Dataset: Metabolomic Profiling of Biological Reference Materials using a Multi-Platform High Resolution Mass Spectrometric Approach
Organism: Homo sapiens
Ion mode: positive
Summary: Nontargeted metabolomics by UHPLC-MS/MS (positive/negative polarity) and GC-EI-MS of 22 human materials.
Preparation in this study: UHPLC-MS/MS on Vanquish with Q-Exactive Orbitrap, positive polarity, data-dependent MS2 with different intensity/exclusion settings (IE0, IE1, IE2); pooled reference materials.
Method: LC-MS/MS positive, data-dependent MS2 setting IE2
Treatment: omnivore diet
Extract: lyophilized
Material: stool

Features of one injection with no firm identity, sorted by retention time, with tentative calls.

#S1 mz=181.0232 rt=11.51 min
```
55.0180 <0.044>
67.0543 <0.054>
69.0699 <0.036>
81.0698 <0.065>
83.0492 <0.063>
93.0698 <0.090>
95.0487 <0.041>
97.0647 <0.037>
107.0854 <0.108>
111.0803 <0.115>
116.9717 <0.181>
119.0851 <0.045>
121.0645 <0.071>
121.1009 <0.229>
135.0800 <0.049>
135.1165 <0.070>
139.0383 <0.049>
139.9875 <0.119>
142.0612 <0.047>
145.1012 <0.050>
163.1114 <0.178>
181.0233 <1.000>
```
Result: By mass alone: 55.0180 C3H3O+. Formula: undetermined. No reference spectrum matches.

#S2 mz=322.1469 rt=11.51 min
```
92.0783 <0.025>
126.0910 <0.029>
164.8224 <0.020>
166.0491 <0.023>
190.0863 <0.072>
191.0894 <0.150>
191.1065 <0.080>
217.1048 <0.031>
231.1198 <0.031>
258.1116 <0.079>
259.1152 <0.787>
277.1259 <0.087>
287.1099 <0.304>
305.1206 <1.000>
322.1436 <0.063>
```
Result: Losses from the precursor: NH3 to 305.1206, H2O + NH3 to 287.1099. Tentative formulas, best first: C17H24NO3S+ (84% of fragment height). Under C17H24NO3S+: peaks explained: 305.1206 C17H21O3S+, 287.1099 C17H19O2S+, 277.1259 C16H21O2S+, 259.1152 C16H19OS+, 258.1116 C15H16NO3+, 191.1065 C12H15O2+, 191.0894 C12H15S+, 190.0863 C11H12NO2+. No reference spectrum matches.

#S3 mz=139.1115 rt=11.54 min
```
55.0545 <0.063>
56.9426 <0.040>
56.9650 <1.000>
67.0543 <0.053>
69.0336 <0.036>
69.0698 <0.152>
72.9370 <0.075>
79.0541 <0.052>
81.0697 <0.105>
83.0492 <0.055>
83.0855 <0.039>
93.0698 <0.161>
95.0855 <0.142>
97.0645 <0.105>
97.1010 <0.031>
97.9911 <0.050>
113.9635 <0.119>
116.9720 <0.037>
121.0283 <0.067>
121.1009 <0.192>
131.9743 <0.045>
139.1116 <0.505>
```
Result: Ion formula C9H15O+; adduct and structure open.

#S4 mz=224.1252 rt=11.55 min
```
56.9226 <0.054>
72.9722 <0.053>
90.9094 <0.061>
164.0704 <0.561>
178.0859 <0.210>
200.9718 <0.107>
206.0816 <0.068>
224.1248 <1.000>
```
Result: Tentative composition C10H19NNaO3+. This ion alone may not settle the call.

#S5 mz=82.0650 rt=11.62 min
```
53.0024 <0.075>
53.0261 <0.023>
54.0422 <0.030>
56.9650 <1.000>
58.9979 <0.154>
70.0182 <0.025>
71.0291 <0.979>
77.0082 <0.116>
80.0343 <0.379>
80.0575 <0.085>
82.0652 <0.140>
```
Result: Ion formula C5H8N+; adduct and structure open. This ion alone may not settle the call. Some main peaks are unassigned, so the spectrum may be mixed.

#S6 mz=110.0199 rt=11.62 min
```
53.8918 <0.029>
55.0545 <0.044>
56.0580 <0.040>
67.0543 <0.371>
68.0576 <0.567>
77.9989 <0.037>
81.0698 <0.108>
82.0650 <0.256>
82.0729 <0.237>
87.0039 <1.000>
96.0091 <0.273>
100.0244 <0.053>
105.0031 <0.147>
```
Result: Reads as magnesium adduct ion (MgC2H4N3O+). A better scan would help confirm this.

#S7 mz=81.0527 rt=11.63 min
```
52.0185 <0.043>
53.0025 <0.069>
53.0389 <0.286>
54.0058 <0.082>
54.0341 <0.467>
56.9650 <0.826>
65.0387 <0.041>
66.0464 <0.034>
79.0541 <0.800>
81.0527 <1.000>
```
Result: Formula: undetermined. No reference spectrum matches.

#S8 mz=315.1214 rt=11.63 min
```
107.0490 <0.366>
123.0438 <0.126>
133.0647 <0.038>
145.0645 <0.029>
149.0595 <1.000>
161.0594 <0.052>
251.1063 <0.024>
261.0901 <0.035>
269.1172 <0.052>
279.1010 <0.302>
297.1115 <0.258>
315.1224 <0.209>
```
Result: C18H19O5+; most likely C18H18O5 as [M+H]+. No structure assigned. Class: Furanoid lignans.
Peaks:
- 315.1224 C18H19O5+ precursor
- 297.1115 C18H17O4+
- 279.1010 C18H15O3+
- 269.1172 C17H17O3+
- 161.0594 C10H9O2+
- 149.0595 C9H9O2+
- 123.0438 C7H7O2+
- 107.0490 C7H7O+
Structure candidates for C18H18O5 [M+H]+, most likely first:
- 4-Hydroxyenterolactone, O=C1OCC(Cc2cccc(O)c2)C1Cc1ccc(O)c(O)c1 (0.23)
- 4'-Hydroxyenterolactone, O=C1OCC(Cc2ccc(O)c(O)c2)C1Cc1cccc(O)c1 (0.20)
- 5-Hydroxyenterolactone, O=C1OCC(Cc2cccc(O)c2)C1Cc1cc(O)cc(O)c1 (0.06)
- 2'-Hydroxyenterolactone, O=C1OCC(Cc2cccc(O)c2O)C1Cc1cccc(O)c1 (0.05)
- something else (0.46)

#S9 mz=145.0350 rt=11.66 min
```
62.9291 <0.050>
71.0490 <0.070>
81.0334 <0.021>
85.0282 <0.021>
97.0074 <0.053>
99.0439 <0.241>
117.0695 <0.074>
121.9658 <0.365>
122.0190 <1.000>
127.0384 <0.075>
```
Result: By mass alone: 99.0439 C5H7O2+, 71.0490 C4H7O+. Formula: undetermined. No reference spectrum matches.

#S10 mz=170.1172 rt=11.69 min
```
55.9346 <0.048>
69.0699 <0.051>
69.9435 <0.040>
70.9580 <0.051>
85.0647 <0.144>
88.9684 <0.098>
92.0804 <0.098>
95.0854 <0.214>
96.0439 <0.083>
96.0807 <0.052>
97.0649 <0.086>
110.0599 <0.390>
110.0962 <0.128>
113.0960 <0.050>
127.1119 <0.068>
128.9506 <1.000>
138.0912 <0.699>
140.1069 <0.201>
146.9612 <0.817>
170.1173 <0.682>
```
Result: C9H16NO2+; most likely C9H15NO2 as [M+H]+. No structure assigned.

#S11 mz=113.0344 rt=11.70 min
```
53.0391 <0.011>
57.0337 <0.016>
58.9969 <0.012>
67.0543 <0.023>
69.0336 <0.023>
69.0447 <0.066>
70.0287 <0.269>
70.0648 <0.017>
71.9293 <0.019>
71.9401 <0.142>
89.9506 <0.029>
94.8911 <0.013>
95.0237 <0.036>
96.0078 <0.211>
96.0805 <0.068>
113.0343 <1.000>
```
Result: Tentatively Uracil, O=c1cc[nH]c(=O)[nH]1 (C4H4N2O2, [M+H]+).
Peaks:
- 113.0343 C4H5N2O2+ precursor
- 96.0078 C4H2NO2+
- 95.0237 C4H3N2O+
- 70.0287 C3H4NO+
- 69.0447 C3H5N2+
- 57.0337 C3H5O+
Structure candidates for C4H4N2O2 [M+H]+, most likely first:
- Uracil, O=c1cc[nH]c(=O)[nH]1 (0.63)
- something else (0.37)

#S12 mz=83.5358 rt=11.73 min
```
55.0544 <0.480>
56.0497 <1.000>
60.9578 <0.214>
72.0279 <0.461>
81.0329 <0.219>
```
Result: Formula: undetermined. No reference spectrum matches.

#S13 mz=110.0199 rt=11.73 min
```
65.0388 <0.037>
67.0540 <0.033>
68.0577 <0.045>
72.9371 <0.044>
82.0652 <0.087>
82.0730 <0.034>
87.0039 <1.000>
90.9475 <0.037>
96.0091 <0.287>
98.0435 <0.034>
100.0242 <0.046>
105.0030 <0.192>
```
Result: Reads as magnesium adduct ion (MgC2H4N3O+).

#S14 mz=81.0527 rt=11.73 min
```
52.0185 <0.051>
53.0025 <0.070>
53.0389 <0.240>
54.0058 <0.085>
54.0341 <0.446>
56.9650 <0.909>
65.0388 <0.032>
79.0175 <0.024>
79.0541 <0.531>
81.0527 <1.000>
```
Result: Formula: undetermined. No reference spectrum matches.

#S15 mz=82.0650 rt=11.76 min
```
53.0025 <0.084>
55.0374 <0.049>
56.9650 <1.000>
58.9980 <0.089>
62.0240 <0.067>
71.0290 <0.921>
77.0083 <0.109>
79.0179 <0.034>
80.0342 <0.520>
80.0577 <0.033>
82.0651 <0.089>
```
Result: Ion formula C5H8N+; adduct and structure open. This ion alone may not settle the call. Some main peaks are unassigned, so the spectrum may be mixed.

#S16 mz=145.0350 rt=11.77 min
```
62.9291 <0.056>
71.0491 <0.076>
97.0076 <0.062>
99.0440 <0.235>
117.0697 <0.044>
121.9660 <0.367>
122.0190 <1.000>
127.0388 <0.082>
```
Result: By mass alone: 99.0440 C5H7O2+, 71.0491 C4H7O+. Formula: undetermined. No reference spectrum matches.

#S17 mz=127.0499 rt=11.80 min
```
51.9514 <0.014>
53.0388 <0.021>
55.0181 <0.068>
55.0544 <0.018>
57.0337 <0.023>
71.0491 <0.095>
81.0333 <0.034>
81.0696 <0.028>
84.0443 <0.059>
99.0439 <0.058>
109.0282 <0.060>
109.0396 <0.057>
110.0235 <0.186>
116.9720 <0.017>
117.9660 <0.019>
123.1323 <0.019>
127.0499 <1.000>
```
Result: Likely Thymine, Cc1cnc(O)nc1O (C5H6N2O2, [M+H]+). Class: Diazines.
Peaks:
- 127.0499 C5H7N2O2+ precursor
- 110.0235 C5H4NO2+
- 109.0396 C5H5N2O+
- 84.0443 C4H6NO+
- 71.0491 C4H7O+
- 57.0337 C3H5O+
- 55.0544 C4H7+
- 55.0181 C3H3O+
- 53.0388 C4H5+
Structure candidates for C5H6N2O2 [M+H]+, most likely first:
- Thymine, Cc1cnc(O)nc1O (0.87)
- something else (0.13)

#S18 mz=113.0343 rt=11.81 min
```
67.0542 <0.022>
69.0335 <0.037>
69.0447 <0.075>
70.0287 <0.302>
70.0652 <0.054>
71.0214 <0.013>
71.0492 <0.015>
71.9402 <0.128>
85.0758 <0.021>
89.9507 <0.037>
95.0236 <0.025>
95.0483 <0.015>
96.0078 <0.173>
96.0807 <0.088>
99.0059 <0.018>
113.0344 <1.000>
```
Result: Tentatively Uracil, O=c1cc[nH]c(=O)[nH]1 (C4H4N2O2, [M+H]+).
Peaks:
- 113.0344 C4H5N2O2+ precursor
- 96.0078 C4H2NO2+
- 95.0236 C4H3N2O+
- 70.0287 C3H4NO+
- 69.0447 C3H5N2+
Structure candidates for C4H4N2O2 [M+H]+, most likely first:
- Uracil, O=c1cc[nH]c(=O)[nH]1 (0.63)
- something else (0.37)

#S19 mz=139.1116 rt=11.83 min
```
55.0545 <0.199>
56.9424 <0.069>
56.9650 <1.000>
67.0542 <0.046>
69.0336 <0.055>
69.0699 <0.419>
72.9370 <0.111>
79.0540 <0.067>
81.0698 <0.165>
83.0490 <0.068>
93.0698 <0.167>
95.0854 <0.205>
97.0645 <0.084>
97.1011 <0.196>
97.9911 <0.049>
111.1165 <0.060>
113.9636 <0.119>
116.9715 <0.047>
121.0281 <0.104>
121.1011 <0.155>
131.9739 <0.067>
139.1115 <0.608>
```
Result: Ion formula C9H15O+; adduct and structure open.
Peaks:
- 139.1115 C9H15O+ precursor
- 121.1011 C9H13+
- 111.1165 C8H15+
- 97.1011 C7H13+
- 97.0645 C6H9O+
- 95.0854 C7H11+
- 93.0698 C7H9+
- 83.0490 C5H7O+
- 81.0698 C6H9+
- 79.0540 C6H7+
- 69.0699 C5H9+
- 69.0336 C4H5O+
- 67.0542 C5H7+
- 55.0545 C4H7+
Structure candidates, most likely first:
- Trans,cis-2,6-Nonadienal, CCC=CCCC=CC=O as [M+H]+ (0.10)
- 4-Hydroxynonenal, CCCCCC(O)C=CC=O as [M+H-H2O]+ (0.05)
- 2-prop-2-enylcyclohexan-1-one, C=CCC1CCCCC1=O as [M+H]+ (0.03)
- something else (0.82)

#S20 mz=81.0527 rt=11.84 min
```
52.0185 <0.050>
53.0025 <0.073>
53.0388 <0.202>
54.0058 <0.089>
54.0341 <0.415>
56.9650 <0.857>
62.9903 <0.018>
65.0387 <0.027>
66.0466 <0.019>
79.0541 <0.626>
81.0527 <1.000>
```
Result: Formula: undetermined. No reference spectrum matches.

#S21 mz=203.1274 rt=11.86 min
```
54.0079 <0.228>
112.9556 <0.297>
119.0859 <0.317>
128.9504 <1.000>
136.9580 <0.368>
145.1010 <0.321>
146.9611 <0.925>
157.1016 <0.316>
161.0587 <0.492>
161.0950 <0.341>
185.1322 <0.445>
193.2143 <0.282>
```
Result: Tentative composition C10H19O4+. A better scan would help confirm this.

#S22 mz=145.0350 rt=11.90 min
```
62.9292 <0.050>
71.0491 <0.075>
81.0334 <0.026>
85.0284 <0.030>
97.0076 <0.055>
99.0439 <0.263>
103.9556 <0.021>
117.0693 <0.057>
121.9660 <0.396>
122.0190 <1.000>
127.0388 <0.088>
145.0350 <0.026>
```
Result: By mass alone: 99.0439 C5H7O2+, 71.0491 C4H7O+. Formula: undetermined. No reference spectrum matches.
